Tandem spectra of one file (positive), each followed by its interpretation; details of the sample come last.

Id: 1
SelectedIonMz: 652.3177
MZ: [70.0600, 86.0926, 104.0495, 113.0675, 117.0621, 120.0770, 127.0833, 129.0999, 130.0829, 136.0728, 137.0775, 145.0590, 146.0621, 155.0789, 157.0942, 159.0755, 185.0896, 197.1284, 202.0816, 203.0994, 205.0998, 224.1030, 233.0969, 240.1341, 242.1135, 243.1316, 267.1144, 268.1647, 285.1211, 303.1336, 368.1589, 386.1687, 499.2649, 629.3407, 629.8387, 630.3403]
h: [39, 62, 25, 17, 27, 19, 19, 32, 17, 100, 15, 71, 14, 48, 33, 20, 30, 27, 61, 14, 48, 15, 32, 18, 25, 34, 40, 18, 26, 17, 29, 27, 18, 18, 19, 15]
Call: Small ions: 159.0755 C6H11N2O3+, 104.0495 C7H6N+. No formula scored well. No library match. Eluted at 241 s.

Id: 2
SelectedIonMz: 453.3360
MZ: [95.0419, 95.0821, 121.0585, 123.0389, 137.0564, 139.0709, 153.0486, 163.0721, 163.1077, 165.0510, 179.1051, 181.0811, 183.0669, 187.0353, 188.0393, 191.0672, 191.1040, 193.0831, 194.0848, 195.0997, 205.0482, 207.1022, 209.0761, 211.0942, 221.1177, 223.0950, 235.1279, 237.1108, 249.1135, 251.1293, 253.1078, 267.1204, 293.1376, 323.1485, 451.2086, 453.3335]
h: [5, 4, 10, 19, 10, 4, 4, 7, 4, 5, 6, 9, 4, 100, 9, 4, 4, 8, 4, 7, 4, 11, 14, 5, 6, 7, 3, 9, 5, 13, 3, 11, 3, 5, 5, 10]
label: [null, null, null, null, "C6H10NaO2+", null, null, "C8H12NaO2+", null, "C7H10NaO3+", "C11H15O2+", null, null, "C9H8NaO3+", null, "C9H12NaO3+", "C10H16NaO2+", "C9H14NaO3+", null, null, null, "C12H15O3+", null, null, "C13H17O3+", null, null, null, null, null, null, null, null, null, null, "C28H46NaO3+ (precursor)"]
Call: Tentative composition C28H46NaO3+. Estimated probability 0.59. Eluted at 730 s.
Candidates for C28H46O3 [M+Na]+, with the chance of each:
Cc1cc(O)c(C=O)c2c1OC(C)(CCCC(C)CCCC(C)CCCC(C)C)CC2 0.11
CC(=CCC1=C(O)C(C)=C(C)C(=O)C1=O)CCCC(C)CCCC(C)CCCC(C)C 0.06
Cc1c(O)cc2c(c1C)OC(C)(CCCC(C)CCCC(C)CCCC(C)C)CC2=O 0.05
CC(=O)c1c(O)ccc2c1OC(C)(CCCC(C)CCCC(C)CCCC(C)C)CC2 0.05
Cc1c(O)cc2c(c1C=O)OC(C)(CCCC(C)CCCC(C)CCCC(C)C)CC2 0.05
other 0.68

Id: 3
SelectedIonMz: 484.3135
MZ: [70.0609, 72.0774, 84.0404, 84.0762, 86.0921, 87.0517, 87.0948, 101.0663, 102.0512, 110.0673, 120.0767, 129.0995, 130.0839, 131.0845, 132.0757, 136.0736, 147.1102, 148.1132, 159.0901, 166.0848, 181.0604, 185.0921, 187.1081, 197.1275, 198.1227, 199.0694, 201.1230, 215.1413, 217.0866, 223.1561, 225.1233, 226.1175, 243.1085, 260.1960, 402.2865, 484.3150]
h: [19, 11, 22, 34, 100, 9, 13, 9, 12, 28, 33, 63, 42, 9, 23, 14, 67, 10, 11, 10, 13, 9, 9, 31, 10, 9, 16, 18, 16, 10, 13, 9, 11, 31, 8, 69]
label: [null, null, null, null, null, null, null, null, null, null, null, null, null, null, "C4H10N3O2+", null, null, null, "C10H11N2+", "C9H12NO2+", "C8H9N2O3+", "C8H13N2O3+", "C8H15N2O3+", "C10H17N2O2+", "C9H16N3O2+", null, null, null, "C13H13O3+", null, "C11H17N2O3+", "C10H16N3O3+", "C9H15N4O4+", "C12H26N3O3+", null, "C23H42N5O6+ (precursor)"]
Call: Likely formula C23H41N5O6 ([M+H]+, ion C23H42N5O6+). Likely class: Polypeptides. Estimated probability 0.86. Eluted at 212 s.
Candidates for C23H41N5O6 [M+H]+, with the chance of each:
CCC(C)C(NC(=O)C1CCC(=O)N1)C(=O)NC(CC(C)C)C(=O)NC(CCCCN)C(=O)O (in silico) 0.05
CC(C)CC(NC(=O)C(CC(C)C)NC(=O)C1CCC(=O)N1)C(=O)NC(CCCCN)C(=O)O (in silico) 0.05
other 0.90

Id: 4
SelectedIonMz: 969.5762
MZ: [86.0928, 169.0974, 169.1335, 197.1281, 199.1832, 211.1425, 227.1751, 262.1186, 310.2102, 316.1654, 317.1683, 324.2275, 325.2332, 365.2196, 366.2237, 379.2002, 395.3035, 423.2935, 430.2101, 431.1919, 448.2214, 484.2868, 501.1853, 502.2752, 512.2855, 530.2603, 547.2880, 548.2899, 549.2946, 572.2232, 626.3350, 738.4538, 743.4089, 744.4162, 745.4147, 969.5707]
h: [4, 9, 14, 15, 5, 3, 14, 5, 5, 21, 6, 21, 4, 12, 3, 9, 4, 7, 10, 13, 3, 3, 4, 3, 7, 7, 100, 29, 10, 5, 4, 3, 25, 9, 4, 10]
label: [null, "C8H13N2O2+", "C9H17N2O+", "C10H17N2O2+", null, null, "C12H23N2O2+", "C13H16N3O3+", null, "C17H22N3O3+", null, "C17H30N3O3+", null, null, null, null, null, null, null, null, null, null, null, null, null, null, null, null, null, null, null, null, null, null, null, "C48H77N10O11+ (precursor)"]
Call: Tentative composition C48H77N10O11+. Estimated probability 0.65. Eluted at 297 s.

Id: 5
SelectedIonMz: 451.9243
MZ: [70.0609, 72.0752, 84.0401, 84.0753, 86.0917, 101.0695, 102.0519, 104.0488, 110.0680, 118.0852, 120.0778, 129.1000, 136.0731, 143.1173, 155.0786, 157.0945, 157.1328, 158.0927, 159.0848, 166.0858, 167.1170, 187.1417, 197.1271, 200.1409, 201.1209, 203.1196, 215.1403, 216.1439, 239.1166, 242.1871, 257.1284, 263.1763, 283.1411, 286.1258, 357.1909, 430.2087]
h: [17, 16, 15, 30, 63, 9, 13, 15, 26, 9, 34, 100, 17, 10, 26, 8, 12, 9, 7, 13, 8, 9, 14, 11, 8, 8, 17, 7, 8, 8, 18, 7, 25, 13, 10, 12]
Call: Small ions: 118.0852 C5H12NO2+, 104.0488 C7H6N+. No formula scored well. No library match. Eluted at 236 s.

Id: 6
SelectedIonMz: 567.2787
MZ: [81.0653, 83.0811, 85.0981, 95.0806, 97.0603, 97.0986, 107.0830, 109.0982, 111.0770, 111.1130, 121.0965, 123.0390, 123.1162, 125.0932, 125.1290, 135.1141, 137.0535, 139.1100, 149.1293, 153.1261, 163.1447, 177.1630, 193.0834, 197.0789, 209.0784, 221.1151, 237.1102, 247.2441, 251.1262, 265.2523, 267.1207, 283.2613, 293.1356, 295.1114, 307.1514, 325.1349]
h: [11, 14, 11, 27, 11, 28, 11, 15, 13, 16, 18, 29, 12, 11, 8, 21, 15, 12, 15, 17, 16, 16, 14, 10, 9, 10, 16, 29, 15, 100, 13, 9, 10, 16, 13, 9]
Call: Small ions: 123.1162 C9H15+, 121.0965 C4H13N2O2+. No formula scored well. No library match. Eluted at 608 s.

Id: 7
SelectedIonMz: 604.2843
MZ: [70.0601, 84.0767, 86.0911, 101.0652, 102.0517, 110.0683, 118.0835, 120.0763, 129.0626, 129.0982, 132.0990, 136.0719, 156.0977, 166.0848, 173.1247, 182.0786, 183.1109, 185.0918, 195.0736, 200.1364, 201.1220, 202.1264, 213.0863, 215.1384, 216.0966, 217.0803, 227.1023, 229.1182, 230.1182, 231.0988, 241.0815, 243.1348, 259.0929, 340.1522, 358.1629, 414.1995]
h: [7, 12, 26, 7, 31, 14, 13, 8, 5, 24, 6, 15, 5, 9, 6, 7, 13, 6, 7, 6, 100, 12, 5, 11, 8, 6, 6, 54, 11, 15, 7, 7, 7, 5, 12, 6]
label: [null, null, null, null, null, null, null, null, null, null, null, null, null, "C9H12NO2+", null, null, "C7H13N5O+•", "C8H13N2O3+", null, null, null, null, "C9H13N2O4+", null, "C8H14N3O4+", "C8H13N2O5+", "C10H15N2O4+", "C10H17N2O4+", "C14H16NO2+", "C12H13N3O2+•", "C10H13N2O5+", "C11H19N2O4+", "C10H15N2O6+", null, "C17H26O8+•", null]
Call: [M+H]+ of C25H41N5O12; a weak lead is CC(C)C(NC(=O)C(N)CCC(=O)O)C(=O)NC(C(=O)NC(CCC(=O)O)C(=O)NC(CCC(=O)O)C(=O)O)C(C)C or something close to it. Estimated probability 0.50. Eluted at 202 s.
Candidates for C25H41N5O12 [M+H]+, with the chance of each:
CC(C)C(NC(=O)C(N)CCC(=O)O)C(=O)NC(C(=O)NC(CCC(=O)O)C(=O)NC(CCC(=O)O)C(=O)O)C(C)C 0.40
CCC(C)C(N)C(=O)NC(CCC(=O)O)C(=O)NC(CCC(=O)O)C(=O)NC(C(=O)NC(CC(=O)O)C(=O)O)C(C)C 0.12
other 0.48

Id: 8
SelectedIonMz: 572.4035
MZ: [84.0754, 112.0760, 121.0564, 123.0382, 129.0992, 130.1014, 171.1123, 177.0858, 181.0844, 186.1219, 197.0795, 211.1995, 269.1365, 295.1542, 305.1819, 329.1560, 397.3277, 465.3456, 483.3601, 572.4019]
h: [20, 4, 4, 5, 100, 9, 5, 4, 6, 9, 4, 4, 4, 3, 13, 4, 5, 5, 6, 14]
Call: The ion is C28H54N5O7+. A better scan would help confirm this. Eluted at 389 s.

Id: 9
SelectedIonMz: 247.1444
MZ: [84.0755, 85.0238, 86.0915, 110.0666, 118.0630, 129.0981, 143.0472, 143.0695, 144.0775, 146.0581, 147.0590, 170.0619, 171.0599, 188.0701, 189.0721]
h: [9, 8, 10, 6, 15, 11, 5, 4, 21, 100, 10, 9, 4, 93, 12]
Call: The ion is C14H19N2O2+. A better scan would help confirm this. Much of the strong signal is not assigned to this ion. Eluted at 165 s.

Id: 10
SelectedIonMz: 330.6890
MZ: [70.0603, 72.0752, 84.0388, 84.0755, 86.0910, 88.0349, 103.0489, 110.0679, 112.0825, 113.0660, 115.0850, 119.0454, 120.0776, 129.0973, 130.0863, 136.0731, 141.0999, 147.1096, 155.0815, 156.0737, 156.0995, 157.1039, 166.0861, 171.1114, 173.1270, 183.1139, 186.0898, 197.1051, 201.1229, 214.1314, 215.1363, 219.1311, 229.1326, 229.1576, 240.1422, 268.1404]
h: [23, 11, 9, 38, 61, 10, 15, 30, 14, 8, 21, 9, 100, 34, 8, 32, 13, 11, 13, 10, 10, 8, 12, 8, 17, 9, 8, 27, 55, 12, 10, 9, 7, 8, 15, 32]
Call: Small ions: 130.0863 C6H12NO2+, 103.0489 C3H7N2O2+. No formula scored well. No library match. Eluted at 181 s.

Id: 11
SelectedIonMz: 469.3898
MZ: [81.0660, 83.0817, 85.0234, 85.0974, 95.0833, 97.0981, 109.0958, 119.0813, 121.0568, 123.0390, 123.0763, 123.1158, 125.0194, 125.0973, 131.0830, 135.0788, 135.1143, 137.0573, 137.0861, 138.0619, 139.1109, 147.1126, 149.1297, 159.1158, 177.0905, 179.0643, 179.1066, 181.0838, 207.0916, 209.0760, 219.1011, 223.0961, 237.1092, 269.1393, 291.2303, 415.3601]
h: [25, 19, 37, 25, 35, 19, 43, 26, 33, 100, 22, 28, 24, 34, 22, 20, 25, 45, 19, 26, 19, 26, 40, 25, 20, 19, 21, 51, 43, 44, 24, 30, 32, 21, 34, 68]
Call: Small ions: 159.1158 C12H15+, 123.1158 C9H15+. No formula scored well. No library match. Eluted at 603 s.

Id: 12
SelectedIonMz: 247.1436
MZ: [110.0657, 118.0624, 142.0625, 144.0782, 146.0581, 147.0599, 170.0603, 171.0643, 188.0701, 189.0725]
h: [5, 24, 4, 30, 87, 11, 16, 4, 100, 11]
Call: Tentative composition C14H19N2O2+. A better scan would help confirm this. Much of the strong signal is not assigned to this ion. Eluted at 96 s.

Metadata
Organism or sample type: Homo sapiens
Mass spectrometer: maXis
This injection: material: sputum; clinical group: cystic fibrosis; method: Bruker maXis Impact II, C18 reversed-phase LC-MS/MS; extract: ethyl acetate and methanol
Title: Longitudinal CF Sputum Samples
Keywords: Cystic Fibrosis
Accession: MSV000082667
